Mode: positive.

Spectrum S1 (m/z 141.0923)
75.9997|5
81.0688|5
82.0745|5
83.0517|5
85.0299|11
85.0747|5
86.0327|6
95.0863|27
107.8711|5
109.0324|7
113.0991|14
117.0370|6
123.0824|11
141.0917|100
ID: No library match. No confident formula. Neutral losses: CH2O2 to 95.0863, C4H8 to 85.0299. It comes off at 182 s.

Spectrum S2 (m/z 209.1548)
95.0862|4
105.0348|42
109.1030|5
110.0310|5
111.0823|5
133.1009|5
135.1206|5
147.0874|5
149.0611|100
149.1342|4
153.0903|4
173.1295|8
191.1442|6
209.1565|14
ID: Tentative composition C13H21O2+. This scan alone may not settle the call. Much of the strong signal is not assigned to this ion. It comes off at 250 s.

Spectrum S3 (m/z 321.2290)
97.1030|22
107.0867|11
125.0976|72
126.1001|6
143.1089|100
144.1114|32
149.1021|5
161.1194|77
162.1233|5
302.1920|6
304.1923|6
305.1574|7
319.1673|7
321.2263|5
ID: Tentative composition C16H33O6+. This scan alone may not settle the call. Much of the strong signal is not assigned to this ion. It comes off at 160 s.

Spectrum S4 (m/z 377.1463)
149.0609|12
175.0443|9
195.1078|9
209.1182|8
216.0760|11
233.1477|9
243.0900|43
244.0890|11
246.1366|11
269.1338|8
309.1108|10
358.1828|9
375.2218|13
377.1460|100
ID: Tentative composition C17H21N4O6+. It comes off at 147 s.

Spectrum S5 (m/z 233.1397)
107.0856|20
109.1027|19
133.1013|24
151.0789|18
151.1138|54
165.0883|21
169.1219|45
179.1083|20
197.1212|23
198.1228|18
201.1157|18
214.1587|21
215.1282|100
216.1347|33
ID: Ion formula C11H21O5+; adduct and structure open. This scan alone may not settle the call. It comes off at 183 s.

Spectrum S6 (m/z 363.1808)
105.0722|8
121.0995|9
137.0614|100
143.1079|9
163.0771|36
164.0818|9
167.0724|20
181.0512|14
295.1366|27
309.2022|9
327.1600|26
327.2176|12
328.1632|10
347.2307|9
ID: Ion formula C20H27O6+; adduct and structure open. Much of the strong signal is not assigned to this ion. It comes off at 179 s.

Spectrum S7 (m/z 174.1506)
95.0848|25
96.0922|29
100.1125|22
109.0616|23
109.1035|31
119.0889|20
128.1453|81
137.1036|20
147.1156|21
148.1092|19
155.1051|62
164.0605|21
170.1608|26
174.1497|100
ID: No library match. No confident formula. Neutral losses: CH2O2 to 128.1453. Low-mass fragments fit 100.1125 C6H14N+. It comes off at 169 s.

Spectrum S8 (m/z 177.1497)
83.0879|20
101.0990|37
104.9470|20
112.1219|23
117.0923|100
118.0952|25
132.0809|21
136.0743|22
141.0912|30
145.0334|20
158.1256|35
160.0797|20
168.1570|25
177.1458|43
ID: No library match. No confident formula. It comes off at 192 s.

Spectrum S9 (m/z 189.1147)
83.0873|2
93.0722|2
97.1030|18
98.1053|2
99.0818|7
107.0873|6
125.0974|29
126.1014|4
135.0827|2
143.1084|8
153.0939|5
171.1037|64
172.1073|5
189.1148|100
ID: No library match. No confident formula. Neutral losses: H2O to 171.1037, CH2O2 to 143.1084, CH2O2 + H2O to 125.0974. It comes off at 187 s.

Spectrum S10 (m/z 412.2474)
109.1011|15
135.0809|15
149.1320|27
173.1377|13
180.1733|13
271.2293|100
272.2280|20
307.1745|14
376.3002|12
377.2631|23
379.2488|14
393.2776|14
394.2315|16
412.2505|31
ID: Tentative composition C18H39NO7P+. This scan alone may not settle the call. It comes off at 297 s.

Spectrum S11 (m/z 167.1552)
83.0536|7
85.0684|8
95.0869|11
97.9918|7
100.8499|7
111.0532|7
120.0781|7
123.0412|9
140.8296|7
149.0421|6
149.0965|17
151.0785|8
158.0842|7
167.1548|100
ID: Tentative composition C10H19N2+. This spectrum alone may not be enough to confirm it. It comes off at 189 s.

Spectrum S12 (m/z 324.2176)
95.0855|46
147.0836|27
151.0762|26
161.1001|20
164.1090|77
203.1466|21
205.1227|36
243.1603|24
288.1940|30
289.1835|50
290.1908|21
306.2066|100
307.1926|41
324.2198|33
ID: Ion formula C18H30NO4+; adduct and structure open. It comes off at 284 s.

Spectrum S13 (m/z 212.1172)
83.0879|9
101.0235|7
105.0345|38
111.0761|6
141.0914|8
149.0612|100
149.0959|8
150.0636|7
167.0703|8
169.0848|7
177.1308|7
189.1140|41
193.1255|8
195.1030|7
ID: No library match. No confident formula. Low-mass fragments fit 149.0959 C10H13O+, 141.0914 C8H13O2+. It comes off at 147 s.

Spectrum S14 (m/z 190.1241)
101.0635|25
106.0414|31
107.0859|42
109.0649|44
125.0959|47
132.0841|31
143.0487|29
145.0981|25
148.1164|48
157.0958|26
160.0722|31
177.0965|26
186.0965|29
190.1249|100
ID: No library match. No confident formula. Low-mass fragments fit 109.0649 C7H9O+, 107.0859 C8H11+. It comes off at 266 s.

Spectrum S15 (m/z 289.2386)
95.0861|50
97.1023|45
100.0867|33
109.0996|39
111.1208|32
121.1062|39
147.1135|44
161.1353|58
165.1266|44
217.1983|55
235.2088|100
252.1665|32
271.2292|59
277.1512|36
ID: Tentative composition C16H33O4+. This scan alone may not settle the call. Much of the strong signal is not assigned to this ion. It comes off at 295 s.

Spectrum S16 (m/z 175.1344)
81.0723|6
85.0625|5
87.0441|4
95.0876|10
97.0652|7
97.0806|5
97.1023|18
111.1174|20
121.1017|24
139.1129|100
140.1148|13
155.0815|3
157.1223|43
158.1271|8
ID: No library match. No confident formula. Neutral losses: H2O to 157.1223, 2 H2O to 139.1129, 3 H2O to 121.1017, CH2O2 + H2O to 111.1174. Low-mass fragments fit 157.1223 C9H17O2+, 121.1017 C9H13+, 111.1174 C8H15+. It comes off at 190 s.

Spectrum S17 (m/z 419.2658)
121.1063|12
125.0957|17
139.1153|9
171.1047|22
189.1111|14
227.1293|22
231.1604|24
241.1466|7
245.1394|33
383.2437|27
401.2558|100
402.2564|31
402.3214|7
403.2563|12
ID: Tentative composition C22H35N4O4+. It comes off at 267 s.

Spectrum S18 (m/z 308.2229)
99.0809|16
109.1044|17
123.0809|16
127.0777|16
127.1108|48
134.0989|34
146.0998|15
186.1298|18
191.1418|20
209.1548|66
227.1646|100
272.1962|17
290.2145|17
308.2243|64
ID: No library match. No confident formula. Low-mass fragments fit 123.0809 C8H11O+, 99.0809 C6H11O+. It comes off at 300 s.

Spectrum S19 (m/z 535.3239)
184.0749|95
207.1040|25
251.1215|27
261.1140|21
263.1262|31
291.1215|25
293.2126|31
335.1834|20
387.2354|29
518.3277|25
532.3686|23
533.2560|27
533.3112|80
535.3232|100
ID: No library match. No confident formula. It comes off at 292 s.

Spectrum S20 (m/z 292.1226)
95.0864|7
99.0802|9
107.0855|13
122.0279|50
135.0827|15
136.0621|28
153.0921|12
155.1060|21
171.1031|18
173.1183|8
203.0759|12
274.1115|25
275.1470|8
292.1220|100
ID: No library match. No confident formula. Neutral losses: H2O to 274.1115. Low-mass fragments fit 107.0855 C8H11+, 99.0802 C6H11O+. It comes off at 167 s.

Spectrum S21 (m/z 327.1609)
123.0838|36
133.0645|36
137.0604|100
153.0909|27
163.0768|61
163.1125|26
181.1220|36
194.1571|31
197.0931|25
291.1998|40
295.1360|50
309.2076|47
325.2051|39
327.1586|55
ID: Ion formula C20H23O4+; adduct and structure open. This scan alone may not settle the call. It comes off at 179 s.

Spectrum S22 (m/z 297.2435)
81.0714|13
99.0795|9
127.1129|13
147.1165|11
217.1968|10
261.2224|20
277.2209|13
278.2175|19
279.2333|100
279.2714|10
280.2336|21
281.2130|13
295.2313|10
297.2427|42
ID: Ion formula C18H33O3+; adduct and structure open. It comes off at 319 s.

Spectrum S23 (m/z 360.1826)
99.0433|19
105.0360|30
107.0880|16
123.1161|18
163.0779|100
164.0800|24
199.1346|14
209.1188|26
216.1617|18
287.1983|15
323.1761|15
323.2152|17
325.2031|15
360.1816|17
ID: Tentative composition C20H26NO5+. This scan alone may not settle the call. Much of the strong signal is not assigned to this ion. It comes off at 258 s.

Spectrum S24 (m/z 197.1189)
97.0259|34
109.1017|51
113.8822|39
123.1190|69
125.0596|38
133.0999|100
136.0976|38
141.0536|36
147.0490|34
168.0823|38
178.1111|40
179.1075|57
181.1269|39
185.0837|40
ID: Tentative composition C11H17O3+. This scan alone may not settle the call. Much of the strong signal is not assigned to this ion. It comes off at 227 s.

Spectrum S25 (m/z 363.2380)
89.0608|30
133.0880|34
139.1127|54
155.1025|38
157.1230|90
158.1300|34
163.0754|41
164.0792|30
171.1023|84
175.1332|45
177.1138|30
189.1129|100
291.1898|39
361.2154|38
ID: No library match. No confident formula. It comes off at 190 s.

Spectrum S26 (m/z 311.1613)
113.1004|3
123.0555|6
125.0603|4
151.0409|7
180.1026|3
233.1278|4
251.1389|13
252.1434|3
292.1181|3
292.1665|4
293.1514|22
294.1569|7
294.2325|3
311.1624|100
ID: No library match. No confident formula. Neutral losses: C2H4O2 to 251.1389. It comes off at 168 s.

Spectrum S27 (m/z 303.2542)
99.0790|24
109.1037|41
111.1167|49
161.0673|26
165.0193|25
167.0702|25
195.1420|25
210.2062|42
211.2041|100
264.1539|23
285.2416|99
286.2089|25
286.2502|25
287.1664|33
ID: A weak lead: MG 14:0, C17H34O4, [M+H]+. Much of the strong signal is not assigned to this ion. It comes off at 312 s.

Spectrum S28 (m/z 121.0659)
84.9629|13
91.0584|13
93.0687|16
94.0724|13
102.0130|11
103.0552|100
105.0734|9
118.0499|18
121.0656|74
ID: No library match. No confident formula. Neutral losses: H2O to 103.0552. It comes off at 146 s.

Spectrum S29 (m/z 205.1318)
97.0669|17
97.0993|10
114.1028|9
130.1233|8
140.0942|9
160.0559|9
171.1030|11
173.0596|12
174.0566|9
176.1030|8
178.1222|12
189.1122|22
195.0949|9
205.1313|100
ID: Ion formula C10H18N2NaO+; adduct and structure open. Another ion of the same compound would help confirm this. It comes off at 191 s.

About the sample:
Organism or sample type: Homo sapiens
Acquired on: maXis
Preparation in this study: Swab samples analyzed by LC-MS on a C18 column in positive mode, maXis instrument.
Material: swab, mouth
Method: C18 column, positive mode, maXis
Title: Surferbiome London
Tags: surferbiome, american gut
MassIVE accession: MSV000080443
